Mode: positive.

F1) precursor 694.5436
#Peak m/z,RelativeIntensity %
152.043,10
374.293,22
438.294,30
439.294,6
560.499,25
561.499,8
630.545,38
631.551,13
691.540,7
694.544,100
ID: Likely inorganic or metal-containing ion. This scan alone may not settle the call. (p = 0.78). RT 10.6 min.

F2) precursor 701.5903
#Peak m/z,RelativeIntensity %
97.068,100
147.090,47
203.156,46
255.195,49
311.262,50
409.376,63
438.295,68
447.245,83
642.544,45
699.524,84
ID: No confident match or formula. RT 10.4 min.

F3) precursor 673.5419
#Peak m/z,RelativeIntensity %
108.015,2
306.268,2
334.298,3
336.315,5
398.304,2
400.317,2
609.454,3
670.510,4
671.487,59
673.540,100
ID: Tentative composition C42H73O6+. This scan alone may not settle the call. RT 10.5 min.

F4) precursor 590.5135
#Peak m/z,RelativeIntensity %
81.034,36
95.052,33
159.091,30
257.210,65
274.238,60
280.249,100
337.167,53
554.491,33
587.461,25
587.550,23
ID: Precursor loses 2 H2O to 554.491. Low-mass fragments fit 159.091 C10H11N2+. RT 10.1 min.

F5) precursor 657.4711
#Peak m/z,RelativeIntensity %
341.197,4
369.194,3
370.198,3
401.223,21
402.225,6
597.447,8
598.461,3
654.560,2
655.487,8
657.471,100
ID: Precursor loses C2H4O2 to 597.447. RT 10.2 min.

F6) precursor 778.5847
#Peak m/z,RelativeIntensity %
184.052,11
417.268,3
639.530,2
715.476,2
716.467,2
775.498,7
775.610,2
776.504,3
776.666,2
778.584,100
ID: Tentative composition C43H81NNaO9+. This ion alone may not settle the call. RT 9.9 min.

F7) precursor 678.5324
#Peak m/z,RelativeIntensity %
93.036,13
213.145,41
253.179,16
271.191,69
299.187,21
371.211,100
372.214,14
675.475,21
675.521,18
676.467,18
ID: No annotation. RT 9.8 min.

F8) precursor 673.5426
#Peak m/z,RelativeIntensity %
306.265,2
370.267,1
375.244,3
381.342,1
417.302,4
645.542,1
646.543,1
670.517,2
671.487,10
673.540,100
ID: Tentative composition C42H73O6+. RT 10.5 min.

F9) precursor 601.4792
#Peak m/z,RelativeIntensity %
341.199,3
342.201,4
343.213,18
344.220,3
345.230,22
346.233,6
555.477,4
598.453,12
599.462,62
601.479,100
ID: Ranked ion formulas (unconfirmed): C33H65N2O7+, score 0.19. RT 9.9 min.

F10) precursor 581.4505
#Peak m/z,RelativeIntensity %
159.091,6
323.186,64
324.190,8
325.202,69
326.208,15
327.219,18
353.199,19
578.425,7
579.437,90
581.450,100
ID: Low-mass fragments fit 159.091 C10H11N2+. RT 10.1 min.

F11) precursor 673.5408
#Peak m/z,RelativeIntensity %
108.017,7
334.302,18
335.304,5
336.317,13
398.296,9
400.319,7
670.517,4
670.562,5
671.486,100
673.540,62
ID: Tentative composition C42H73O6+. This scan alone may not settle the call. Much of the strong signal is not assigned to this ion. RT 10.5 min.

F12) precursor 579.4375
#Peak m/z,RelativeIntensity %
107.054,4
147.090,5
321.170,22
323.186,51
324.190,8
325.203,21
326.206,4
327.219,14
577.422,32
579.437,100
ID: Unknown. RT 10.3 min.

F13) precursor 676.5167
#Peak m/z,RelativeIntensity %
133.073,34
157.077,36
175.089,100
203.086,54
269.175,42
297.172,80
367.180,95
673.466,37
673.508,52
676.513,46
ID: Unknown. RT 9.6 min.

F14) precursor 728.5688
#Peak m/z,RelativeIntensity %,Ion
104.074,13,
184.052,49,C12H8O2+•
259.227,22,C15H31O3+
276.253,100,C15H34NO3+
277.257,23,
313.257,15,
339.182,14,C21H25NO3+•
368.305,14,
530.494,27,C35H64NO2+
726.525,32,
ID: Likely the lipid HexCer 35:2;O3 (C41H77NO9, [M+H]+). (p = 0.86). RT 9.3 min.

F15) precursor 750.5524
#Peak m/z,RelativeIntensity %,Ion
184.051,7,C12H8O2+•
185.055,1,
361.263,1,
496.321,1,
613.553,1,C39H74NaO3+
685.469,1,
687.480,1,
747.499,1,
748.613,1,
750.552,100,C41H77NNaO9+ precursor
ID: Likely the lipid HexCer 35:2;O3 (C41H77NO9, [M+Na]+). This ion alone may not settle the call. (p = 0.80). RT 9.3 min.

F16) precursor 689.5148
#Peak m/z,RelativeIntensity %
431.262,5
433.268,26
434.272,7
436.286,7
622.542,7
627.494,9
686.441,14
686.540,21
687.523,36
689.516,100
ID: Unassigned. RT 10.4 min.

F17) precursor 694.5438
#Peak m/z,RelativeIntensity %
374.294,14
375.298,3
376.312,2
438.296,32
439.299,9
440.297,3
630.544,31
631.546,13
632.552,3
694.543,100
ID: Likely inorganic or metal-containing ion. This scan alone may not settle the call. (p = 0.77). RT 10.7 min.

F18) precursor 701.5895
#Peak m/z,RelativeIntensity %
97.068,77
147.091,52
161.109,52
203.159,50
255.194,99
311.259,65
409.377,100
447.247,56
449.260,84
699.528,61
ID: Not annotated. RT 10.5 min.

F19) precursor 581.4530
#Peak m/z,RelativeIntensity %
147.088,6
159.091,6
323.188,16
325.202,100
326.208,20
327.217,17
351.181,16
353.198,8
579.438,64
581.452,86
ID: Low-mass fragments fit 159.091 C10H11N2+. Ranked ion formulas (unconfirmed): C33H61N2O6+, score 0.13. RT 9.9 min.

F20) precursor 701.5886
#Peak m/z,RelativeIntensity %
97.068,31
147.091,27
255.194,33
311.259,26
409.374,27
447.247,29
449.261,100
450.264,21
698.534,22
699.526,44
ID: Unknown. RT 10.4 min.

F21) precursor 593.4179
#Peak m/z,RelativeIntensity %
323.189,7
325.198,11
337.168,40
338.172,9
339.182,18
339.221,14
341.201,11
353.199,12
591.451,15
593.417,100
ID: No annotation. RT 10.4 min.

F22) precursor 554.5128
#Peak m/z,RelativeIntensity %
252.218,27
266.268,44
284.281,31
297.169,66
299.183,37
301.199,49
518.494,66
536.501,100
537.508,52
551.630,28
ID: Precursor loses H2O to 536.501. RT 10.2 min.

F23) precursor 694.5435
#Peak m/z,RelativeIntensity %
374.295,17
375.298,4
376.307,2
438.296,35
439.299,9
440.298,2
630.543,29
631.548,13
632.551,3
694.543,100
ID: Likely inorganic or metal-containing ion. This scan alone may not settle the call. (p = 0.78). RT 10.7 min.

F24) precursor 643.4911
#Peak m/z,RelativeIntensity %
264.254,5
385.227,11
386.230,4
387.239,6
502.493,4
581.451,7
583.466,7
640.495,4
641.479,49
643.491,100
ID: Tentative composition C38H68NaO6+. This scan alone may not settle the call. RT 10.3 min.

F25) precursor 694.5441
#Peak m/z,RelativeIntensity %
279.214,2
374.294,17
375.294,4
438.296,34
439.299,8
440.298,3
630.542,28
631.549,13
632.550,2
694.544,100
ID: Likely inorganic or metal-containing ion. This scan alone may not settle the call. (p = 0.78). RT 10.6 min.

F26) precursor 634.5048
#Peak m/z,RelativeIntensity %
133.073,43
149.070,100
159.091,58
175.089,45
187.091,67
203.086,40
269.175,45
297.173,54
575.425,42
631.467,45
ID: Low-mass fragments fit 159.091 C10H11N2+. RT 9.3 min.

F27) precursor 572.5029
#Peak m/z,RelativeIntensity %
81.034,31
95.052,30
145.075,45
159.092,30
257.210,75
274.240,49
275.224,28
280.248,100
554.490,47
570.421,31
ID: Low-mass fragments fit 159.092 C10H11N2+. RT 10.1 min.

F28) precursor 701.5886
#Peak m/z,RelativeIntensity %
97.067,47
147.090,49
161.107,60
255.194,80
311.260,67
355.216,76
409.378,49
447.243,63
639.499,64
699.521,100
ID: Low-mass fragments fit 161.107 C10H13N2+. RT 10.5 min.

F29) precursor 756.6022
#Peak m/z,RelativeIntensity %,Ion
259.227,17,C15H31O3+
276.254,100,C15H34NO3+
277.258,24,
294.266,11,
300.277,17,
396.340,12,C28H44O+•
558.522,30,
559.527,14,
576.533,18,
738.592,9,
ID: Tentative composition C43H82NO9+. This scan alone may not settle the call. (p = 0.72). RT 9.9 min.

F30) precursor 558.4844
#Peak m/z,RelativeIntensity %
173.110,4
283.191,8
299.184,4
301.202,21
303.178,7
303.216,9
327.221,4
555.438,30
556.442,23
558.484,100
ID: No annotation. RT 10.3 min.

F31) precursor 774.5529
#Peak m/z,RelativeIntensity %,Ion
184.051,22,C12H8O2+•
185.052,1,
346.263,2,
594.482,1,
612.498,2,
613.499,1,
771.549,1,
772.572,1,
772.613,1,
774.553,100,C43H77NNaO9+ precursor
ID: Likely the lipid HexCer 37:4;O3 (C43H77NO9, [M+Na]+). This scan alone may not settle the call. (p = 0.74). RT 9.4 min.

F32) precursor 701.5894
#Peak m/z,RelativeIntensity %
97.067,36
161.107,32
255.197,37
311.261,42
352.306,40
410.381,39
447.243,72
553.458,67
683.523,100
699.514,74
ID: Low-mass fragments fit 161.107 C10H13N2+. RT 10.3 min.

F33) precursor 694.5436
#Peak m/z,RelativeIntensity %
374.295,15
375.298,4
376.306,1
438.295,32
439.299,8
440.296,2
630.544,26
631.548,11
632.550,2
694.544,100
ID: Likely inorganic or metal-containing ion. This scan alone may not settle the call. (p = 0.78). RT 10.7 min.

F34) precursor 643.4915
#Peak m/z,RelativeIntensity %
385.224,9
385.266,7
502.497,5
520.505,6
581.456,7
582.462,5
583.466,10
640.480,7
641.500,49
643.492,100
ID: Tentative composition C38H68NaO6+. This scan alone may not settle the call. RT 10.4 min.

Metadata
Organism: Sarcophyton glaucum
Acquired on: maXis
Strain: S. glaucum clade F
Setting: Wonder Channel
Material: soft coral crude extract
Method: C18 reverse phase, ESI positive, maXis
Extract: dichloromethane-methanol (1:1)
Latitude and longitude as deposited: 7.18 N, 134.36 E
Title: Sarcophyton coral samples from Palau
Tags: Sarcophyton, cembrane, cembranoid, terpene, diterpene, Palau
